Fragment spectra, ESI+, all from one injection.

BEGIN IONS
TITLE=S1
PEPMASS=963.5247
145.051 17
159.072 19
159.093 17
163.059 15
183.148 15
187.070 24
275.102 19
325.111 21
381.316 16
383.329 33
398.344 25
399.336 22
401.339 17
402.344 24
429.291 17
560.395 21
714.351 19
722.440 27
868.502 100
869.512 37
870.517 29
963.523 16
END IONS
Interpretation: Tentative composition C42H76N9O14S+. What was isolated is the M+1 isotope of that ion. (p = 0.61). Eluted at 350 s.

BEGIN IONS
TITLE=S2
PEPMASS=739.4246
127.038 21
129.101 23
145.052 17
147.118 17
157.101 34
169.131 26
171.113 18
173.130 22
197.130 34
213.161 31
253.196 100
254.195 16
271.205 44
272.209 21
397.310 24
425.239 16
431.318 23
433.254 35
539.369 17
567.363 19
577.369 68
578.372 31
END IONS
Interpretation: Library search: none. Formula: undetermined. Losses from the precursor: C6H10O5 to 577.369. Low-mass fragments fit 157.101 C12H13+. Eluted at 361 s.

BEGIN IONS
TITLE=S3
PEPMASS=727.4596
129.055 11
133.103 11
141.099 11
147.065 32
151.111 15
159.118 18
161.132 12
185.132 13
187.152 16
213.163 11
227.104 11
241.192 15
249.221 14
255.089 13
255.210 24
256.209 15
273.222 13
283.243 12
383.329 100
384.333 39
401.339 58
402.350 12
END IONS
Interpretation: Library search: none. Formula: undetermined. Low-mass fragments fit 161.132 C12H17+, 129.055 C6H9O3+. Eluted at 369 s.

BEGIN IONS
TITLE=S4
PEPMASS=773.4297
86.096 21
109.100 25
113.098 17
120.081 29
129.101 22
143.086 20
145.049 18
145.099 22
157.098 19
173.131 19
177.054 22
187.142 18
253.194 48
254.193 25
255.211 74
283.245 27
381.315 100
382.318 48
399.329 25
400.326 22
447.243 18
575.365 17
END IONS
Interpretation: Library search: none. Formula: undetermined. Low-mass fragments fit 143.086 C11H11+, 86.096 C5H12N+. Often a marker: 86.096 (leucine or isoleucine immonium); isomers are possible. Eluted at 370 s.

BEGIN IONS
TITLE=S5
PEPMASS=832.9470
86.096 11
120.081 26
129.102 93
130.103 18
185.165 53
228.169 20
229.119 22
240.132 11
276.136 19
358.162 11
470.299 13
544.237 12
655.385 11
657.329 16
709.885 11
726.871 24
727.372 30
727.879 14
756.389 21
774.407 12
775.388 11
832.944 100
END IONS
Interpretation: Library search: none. Formula: undetermined. Low-mass fragments fit 86.096 C5H12N+. Eluted at 383 s.

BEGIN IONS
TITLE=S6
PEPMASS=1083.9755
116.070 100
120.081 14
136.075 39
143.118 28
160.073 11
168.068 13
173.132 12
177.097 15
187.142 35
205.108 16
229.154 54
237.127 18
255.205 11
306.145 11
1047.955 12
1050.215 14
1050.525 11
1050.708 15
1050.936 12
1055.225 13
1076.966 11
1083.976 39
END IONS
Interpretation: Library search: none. Formula: undetermined. Losses from the precursor: 2 H2O to 1047.955. Low-mass fragments fit 116.070 C5H10NO2+. Eluted at 392 s.

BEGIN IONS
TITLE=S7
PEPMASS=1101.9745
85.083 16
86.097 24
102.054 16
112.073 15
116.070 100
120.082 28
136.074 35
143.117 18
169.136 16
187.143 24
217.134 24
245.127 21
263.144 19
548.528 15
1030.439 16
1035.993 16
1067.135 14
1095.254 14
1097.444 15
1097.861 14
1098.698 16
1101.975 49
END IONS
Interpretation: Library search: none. Formula: undetermined. Low-mass fragments fit 86.097 C5H12N+. Often a marker: 86.097 (leucine or isoleucine immonium); isomers are possible. Eluted at 402 s.

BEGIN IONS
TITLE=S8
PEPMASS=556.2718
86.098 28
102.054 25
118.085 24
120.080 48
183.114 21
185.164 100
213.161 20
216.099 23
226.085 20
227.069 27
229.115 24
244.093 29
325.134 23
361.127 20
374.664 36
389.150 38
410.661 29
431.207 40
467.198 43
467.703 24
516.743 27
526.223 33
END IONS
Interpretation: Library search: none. Formula: undetermined. Low-mass fragments fit 118.085 C5H12NO2+, 102.054 C4H8NO2+. Eluted at 405 s.

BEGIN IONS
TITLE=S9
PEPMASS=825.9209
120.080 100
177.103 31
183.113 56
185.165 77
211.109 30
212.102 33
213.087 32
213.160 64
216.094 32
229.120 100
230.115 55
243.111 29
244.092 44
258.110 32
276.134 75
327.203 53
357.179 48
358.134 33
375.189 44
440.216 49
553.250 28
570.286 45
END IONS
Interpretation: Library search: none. Formula: undetermined. Eluted at 406 s.

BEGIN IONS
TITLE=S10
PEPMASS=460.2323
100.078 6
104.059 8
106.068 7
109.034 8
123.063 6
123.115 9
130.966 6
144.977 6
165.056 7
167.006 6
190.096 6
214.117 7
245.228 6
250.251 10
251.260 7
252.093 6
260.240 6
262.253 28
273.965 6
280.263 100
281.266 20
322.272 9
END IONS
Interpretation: Tentative composition C25H34NO7+. This scan alone may not settle the call. Some main peaks are unassigned, so the spectrum may be mixed. Eluted at 452 s.

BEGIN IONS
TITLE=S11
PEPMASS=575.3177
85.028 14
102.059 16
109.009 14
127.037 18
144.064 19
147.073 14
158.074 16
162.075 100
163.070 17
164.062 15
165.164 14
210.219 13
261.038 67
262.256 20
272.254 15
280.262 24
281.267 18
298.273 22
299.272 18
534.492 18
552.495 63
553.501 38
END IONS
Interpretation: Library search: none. Formula: undetermined. Low-mass fragments fit 165.164 C12H21+, 85.028 C4H5O2+. Eluted at 630 s.

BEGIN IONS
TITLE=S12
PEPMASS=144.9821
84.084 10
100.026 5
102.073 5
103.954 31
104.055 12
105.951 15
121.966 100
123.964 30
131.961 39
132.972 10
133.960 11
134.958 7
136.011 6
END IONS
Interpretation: Reads as inorganic or metal-containing ion. (p = 0.80). Eluted at 837 s.

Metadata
Sample origin: Solanum tuberosum
MS platform: maXis Impact
Method: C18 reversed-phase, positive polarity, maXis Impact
Treatment: Microwaved
Strain: Russet Burbank
Flesh color: White
Material: potato tuber
Study: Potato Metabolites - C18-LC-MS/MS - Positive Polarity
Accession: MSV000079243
